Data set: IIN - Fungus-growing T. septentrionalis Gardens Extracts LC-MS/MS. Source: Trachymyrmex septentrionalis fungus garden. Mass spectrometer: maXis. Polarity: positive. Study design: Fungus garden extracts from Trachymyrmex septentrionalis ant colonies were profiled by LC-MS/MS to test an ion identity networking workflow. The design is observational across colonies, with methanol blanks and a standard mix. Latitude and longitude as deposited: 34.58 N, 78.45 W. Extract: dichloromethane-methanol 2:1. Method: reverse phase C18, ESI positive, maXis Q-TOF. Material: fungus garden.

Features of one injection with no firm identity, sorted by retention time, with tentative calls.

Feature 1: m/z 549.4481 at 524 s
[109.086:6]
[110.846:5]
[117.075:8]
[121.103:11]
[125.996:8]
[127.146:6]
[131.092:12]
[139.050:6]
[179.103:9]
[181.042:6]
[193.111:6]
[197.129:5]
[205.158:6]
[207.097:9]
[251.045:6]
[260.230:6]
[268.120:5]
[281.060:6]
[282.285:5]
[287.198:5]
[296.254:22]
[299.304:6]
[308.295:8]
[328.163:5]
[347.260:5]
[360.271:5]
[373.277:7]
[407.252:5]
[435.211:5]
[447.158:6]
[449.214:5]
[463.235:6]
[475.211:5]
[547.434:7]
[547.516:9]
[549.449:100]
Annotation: The ion is C32H62NaO5+. This ion alone may not settle the call.

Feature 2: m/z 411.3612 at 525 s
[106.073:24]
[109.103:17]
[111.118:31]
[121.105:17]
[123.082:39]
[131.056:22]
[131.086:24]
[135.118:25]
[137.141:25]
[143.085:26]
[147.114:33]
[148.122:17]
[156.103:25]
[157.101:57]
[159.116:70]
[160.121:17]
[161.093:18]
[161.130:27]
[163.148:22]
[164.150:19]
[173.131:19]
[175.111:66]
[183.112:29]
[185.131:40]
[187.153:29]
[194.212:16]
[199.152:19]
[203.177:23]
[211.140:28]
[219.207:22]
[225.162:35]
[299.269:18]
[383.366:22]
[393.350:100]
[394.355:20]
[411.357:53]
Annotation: Mass differences fit H2O to 393.350, CO to 383.366. By mass alone: 163.148 C12H19+, 156.103 C8H14NO2+, 135.118 C10H15+, 131.086 C10H11+, 111.118 C8H15+. Formula: undetermined. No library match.

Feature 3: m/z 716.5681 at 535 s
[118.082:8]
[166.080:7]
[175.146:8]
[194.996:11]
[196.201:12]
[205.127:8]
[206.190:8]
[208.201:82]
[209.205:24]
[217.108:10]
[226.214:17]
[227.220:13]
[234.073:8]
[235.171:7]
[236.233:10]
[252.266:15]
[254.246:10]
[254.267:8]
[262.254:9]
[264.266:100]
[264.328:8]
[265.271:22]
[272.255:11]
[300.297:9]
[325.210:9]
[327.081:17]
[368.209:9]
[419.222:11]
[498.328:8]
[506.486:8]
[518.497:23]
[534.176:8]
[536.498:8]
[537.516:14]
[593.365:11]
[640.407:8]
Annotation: Ion C40H78NO9+, likely [M+H]+ of C40H77NO9; structure open. Some main peaks are unassigned, so the spectrum may be mixed.

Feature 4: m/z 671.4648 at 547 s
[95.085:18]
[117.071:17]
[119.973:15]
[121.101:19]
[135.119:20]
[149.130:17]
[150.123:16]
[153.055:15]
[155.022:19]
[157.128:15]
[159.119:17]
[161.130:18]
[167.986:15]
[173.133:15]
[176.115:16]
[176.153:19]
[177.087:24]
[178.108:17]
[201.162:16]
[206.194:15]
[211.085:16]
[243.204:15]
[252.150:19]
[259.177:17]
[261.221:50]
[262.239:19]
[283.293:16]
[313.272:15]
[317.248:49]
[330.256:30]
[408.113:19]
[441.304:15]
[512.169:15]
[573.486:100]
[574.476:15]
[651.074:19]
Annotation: Ion formula probably C37H68O8P+. This scan alone may not settle the call.

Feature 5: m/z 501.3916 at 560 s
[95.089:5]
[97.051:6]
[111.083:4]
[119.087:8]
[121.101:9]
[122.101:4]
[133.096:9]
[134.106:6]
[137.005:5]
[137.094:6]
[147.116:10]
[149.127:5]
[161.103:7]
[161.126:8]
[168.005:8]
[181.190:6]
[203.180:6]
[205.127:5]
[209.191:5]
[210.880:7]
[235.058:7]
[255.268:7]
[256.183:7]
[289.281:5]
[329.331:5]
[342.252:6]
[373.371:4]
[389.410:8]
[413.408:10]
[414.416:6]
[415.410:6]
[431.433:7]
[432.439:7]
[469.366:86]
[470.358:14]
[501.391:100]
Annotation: Mass differences fit CH4O to 469.366. By mass alone: 149.127 C6H17N2O2+, 133.096 C5H13N2O2+, 121.101 C9H13+. Formula: undetermined. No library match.

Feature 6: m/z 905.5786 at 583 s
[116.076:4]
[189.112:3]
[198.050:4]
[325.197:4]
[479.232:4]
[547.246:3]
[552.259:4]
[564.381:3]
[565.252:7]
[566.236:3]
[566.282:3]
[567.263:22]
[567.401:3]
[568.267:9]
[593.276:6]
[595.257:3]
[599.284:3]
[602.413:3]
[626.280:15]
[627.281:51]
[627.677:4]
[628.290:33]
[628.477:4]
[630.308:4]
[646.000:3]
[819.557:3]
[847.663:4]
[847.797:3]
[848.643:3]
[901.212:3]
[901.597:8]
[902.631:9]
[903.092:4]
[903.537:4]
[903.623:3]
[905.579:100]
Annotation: Ion formula probably C55H77N4O7+.
Candidates for C55H76N4O7 [M+H]+, with the chance of each: C=Cc1c2[nH]c(c1C)C=C1NC(C3=c4[nH]c(c(C)c4C(=O)C3C(=O)OC)=Cc3[nH]c(c(=CO)c3CC)=C2O)C(CCC(=O)OCC=C(C)CCCC(C)CCCC(C)CCCC(C)C)C1C (0.20); CCC1c2cc3[nH]c4c(c3C)C(=O)C(O)(C(=O)OC)c4c3nc(cc4[nH]c(cc(n2)C1C)c(C(C)=O)c4C)C(C)C3CCC(=O)OCC=C(C)CCCC(C)CCCC(C)CCCC(C)C (0.13); something else (0.67)
Fragment ions: 905.579 = C55H77N4O7+ (precursor); 627.281 = C35H39N4O7+; 599.284 = C34H39N4O6+; 595.257 = C34H35N4O6+; 593.276 = C35H37N4O5+; 567.263 = C33H35N4O5+; 566.282 = C31H40N3O7+; 198.050 = C7H8N3O4+; 189.112 = C9H17O4+

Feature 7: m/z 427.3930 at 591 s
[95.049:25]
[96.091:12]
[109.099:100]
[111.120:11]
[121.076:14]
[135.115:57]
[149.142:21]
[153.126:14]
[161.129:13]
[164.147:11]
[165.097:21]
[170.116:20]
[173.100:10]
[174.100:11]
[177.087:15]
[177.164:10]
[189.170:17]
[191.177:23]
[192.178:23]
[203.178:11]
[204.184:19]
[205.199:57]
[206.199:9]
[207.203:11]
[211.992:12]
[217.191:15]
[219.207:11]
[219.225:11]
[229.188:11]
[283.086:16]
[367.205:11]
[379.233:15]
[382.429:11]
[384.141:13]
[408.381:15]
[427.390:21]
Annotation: Ion formula probably C30H51O+. Some main peaks are unassigned, so the spectrum may be mixed.

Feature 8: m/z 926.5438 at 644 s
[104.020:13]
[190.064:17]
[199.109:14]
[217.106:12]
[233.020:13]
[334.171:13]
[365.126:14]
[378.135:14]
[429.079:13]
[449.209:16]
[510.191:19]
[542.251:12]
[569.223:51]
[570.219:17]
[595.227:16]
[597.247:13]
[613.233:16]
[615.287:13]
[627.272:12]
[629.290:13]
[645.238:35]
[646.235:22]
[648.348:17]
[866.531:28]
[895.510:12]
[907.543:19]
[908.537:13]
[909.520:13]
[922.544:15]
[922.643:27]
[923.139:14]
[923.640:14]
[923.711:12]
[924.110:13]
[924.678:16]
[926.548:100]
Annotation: Mass differences fit NH3 to 909.520, H2O to 908.537. Formula: undetermined. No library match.

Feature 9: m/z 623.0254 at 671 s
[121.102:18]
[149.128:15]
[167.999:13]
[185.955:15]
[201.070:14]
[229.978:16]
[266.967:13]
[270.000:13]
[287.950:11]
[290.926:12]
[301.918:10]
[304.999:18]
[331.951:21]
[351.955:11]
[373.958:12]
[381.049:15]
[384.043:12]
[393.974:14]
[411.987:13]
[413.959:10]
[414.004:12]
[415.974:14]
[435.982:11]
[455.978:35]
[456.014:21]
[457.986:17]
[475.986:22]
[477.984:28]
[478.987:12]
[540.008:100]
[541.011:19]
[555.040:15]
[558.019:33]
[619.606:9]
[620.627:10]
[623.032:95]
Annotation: By mass alone: 149.128 C6H17N2O2+, 121.102 C9H13+. Formula: undetermined. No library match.

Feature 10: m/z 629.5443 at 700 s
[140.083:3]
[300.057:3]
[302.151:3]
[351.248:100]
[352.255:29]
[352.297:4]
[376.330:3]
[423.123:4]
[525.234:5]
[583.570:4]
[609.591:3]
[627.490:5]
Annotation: Candidate ion formulas, none certain: C36H73N2O6+ (score 0.08, explains 54%). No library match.
